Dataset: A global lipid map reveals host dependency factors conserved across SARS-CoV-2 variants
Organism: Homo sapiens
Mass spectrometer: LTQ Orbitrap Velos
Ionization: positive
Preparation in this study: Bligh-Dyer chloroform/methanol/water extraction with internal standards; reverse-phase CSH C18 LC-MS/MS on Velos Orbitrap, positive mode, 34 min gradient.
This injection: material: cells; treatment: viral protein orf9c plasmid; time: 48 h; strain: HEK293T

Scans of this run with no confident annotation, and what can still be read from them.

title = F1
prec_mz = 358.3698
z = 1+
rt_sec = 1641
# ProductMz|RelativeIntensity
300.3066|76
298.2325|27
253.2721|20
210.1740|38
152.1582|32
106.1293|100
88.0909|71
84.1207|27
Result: Ion formula probably C22H48NO2+.

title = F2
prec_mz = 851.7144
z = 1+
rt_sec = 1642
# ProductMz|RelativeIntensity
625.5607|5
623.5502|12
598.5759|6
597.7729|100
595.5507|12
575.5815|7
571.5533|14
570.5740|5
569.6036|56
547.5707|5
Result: Ion formula C53H96NaO6+; adduct and structure open. A better scan would help confirm this. Some main peaks are unassigned, so the spectrum may be mixed.

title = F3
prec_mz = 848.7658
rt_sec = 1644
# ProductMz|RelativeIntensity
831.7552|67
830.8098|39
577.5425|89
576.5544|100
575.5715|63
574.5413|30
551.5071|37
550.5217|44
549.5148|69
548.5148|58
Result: Ion formula probably C53H100NO6+. The selected precursor is its M+2 isotope peak.

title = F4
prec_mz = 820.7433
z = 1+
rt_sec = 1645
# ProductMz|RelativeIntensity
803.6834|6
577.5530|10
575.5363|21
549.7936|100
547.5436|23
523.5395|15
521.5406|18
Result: Ion formula C51H98NO6+; adduct and structure open. A better scan would help confirm this. Some main peaks are unassigned, so the spectrum may be mixed.

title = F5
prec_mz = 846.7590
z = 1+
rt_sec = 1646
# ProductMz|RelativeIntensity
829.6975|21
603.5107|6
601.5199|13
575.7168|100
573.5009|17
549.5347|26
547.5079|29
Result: Ion formula probably C53H100NO6+.

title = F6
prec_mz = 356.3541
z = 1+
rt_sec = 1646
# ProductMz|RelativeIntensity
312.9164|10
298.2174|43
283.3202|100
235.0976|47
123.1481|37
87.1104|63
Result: Ion formula C22H46NO2+; adduct and structure open.

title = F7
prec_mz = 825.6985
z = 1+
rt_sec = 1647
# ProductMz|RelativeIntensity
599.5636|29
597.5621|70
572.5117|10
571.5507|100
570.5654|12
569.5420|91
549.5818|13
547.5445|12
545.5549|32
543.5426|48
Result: Ion formula C51H94NaO6+; adduct and structure open. A better scan would help confirm this.

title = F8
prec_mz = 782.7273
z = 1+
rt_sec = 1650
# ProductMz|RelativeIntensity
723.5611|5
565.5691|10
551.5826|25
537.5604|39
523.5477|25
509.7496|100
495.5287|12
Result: Ion formula probably C48H96NO6+. Some main peaks are unassigned, so the spectrum may be mixed.

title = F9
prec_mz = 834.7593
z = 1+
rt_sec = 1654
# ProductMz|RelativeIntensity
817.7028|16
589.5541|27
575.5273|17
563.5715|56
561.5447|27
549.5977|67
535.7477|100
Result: Ion formula probably C52H100NO6+.

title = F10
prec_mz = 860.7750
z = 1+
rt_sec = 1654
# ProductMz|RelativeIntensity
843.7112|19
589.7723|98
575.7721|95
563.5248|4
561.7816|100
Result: Ion formula probably C54H102NO6+. A better scan would help confirm this. Some main peaks are unassigned, so the spectrum may be mixed.

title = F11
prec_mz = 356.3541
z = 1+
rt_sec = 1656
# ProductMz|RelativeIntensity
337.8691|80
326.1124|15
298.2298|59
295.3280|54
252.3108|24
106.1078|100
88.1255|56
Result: Ion formula C22H46NO2+; adduct and structure open. Some main peaks are unassigned, so the spectrum may be mixed.

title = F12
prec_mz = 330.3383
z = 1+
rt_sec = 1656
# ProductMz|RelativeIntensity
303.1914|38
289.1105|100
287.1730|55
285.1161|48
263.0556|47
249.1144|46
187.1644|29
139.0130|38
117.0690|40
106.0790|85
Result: Likely formula C20H40O2 ([M+NH4]+, ion C20H44NO2+). Some main peaks are unassigned, so the spectrum may be mixed.

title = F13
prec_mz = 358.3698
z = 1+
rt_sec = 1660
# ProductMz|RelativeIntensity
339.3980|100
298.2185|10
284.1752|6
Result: Ion formula C22H48NO2+; adduct and structure open.

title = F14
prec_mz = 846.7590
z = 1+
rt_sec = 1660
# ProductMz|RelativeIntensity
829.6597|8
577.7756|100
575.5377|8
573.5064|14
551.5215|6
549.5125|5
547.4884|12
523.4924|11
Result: Ion formula C53H100NO6+; adduct and structure open. A better scan would help confirm this. Some main peaks are unassigned, so the spectrum may be mixed.

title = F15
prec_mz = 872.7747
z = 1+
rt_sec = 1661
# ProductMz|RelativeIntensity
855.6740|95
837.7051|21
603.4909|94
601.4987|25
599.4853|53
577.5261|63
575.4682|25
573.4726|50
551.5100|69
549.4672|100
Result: Ion formula probably C55H102NO6+.

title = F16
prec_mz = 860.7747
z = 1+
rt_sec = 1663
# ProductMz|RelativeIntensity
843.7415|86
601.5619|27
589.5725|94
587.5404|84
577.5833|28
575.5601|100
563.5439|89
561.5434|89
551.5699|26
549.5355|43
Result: Ion formula probably C54H102NO6+.

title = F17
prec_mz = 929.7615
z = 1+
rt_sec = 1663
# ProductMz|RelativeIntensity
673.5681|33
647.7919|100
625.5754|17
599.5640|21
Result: Ion formula C59H102NaO6+; adduct and structure open. A better scan would help confirm this.

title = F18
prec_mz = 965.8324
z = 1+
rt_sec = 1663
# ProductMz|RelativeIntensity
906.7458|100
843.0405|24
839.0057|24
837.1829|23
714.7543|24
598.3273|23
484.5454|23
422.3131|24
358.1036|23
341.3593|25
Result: Ion formula probably C61H109N2O6+. Another ion of the same compound would help confirm this.

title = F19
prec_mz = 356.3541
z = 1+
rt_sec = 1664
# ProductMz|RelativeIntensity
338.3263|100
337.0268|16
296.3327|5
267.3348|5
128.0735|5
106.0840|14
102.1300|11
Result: Ion formula C22H46NO2+; adduct and structure open. Some main peaks are unassigned, so the spectrum may be mixed.

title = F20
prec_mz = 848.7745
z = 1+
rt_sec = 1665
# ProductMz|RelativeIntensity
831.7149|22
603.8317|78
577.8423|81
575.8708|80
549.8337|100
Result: Ion formula probably C53H102NO6+. Some main peaks are unassigned, so the spectrum may be mixed.

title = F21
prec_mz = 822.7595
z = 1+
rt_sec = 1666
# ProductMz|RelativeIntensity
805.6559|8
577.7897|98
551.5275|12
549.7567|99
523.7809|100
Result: Ion formula probably C51H100NO6+. A better scan would help confirm this. Some main peaks are unassigned, so the spectrum may be mixed.

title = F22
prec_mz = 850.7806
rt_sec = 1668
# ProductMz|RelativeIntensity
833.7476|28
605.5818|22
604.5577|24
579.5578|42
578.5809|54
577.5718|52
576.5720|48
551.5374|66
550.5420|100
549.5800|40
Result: Ion formula probably C53H102NO6+. The selected precursor is its M+2 isotope peak.

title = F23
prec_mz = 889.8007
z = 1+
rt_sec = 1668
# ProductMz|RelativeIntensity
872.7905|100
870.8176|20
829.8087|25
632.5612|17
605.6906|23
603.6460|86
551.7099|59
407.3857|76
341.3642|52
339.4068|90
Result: Ion formula probably C55H105N2O6+. Another ion of the same compound would help confirm this.

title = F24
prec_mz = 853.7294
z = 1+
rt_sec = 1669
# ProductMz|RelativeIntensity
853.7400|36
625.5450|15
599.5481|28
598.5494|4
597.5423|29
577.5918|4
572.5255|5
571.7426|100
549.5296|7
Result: Ion formula C53H98NaO6+; adduct and structure open. A better scan would help confirm this. Some main peaks are unassigned, so the spectrum may be mixed.

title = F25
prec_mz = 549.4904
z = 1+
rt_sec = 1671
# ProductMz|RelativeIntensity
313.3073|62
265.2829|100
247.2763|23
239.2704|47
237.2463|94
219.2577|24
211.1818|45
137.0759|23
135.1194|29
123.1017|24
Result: Ion formula probably C35H65O4+. Some main peaks are unassigned, so the spectrum may be mixed.

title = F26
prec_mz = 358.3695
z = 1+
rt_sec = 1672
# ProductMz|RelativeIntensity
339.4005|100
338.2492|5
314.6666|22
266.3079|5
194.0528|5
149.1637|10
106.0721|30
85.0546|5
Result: Ion formula probably C22H48NO2+. Some main peaks are unassigned, so the spectrum may be mixed.

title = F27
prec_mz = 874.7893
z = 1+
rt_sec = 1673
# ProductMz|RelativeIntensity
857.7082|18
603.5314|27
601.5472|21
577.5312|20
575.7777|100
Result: Ion formula probably C55H104NO6+. Some main peaks are unassigned, so the spectrum may be mixed.

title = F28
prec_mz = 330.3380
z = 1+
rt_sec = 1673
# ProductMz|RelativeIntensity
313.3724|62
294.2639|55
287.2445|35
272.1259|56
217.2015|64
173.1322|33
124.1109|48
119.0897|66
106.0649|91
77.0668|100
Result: Ion formula C20H44NO2+; adduct and structure open. A better scan would help confirm this. Some main peaks are unassigned, so the spectrum may be mixed.

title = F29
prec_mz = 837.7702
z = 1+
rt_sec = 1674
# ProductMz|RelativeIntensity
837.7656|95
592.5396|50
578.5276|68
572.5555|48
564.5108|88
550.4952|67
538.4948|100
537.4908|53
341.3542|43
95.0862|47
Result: Ion formula probably C51H101N2O6+. Another ion of the same compound would help confirm this.

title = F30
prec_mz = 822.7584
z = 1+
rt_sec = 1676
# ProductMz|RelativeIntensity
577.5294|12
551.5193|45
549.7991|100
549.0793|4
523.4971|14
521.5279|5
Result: Ion formula probably C51H100NO6+. Some main peaks are unassigned, so the spectrum may be mixed.

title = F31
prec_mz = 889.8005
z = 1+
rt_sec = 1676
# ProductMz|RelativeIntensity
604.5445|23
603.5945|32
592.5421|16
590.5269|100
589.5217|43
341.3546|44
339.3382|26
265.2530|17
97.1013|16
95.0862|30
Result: Ion formula probably C55H105N2O6+. Another ion of the same compound would help confirm this.

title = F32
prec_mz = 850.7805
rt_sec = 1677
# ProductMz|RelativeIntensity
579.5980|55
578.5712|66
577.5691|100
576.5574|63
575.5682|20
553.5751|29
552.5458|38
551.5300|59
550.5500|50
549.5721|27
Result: Ion formula probably C53H102NO6+. The selected precursor is its M+2 isotope peak.

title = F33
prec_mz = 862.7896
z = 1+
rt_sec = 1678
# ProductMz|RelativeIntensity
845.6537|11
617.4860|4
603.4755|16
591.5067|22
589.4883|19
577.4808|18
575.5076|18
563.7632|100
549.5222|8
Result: Ion formula C54H104NO6+; adduct and structure open. A better scan would help confirm this.

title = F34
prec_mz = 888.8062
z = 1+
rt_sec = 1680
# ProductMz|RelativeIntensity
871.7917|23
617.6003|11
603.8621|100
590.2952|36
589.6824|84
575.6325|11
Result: Ion formula probably C56H106NO6+. Some main peaks are unassigned, so the spectrum may be mixed.
